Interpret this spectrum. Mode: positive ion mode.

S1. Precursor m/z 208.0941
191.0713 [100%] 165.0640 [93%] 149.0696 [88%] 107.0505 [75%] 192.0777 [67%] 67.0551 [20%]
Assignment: Low-mass fragments fit 67.0551 C5H7+. No formula scored well. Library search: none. Retention time: 36.2 min.

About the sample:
Source given for the study: vinegar
MS platform: Agilent 5977B,  TripleTOF5600
Material: commercial vinegar
Title: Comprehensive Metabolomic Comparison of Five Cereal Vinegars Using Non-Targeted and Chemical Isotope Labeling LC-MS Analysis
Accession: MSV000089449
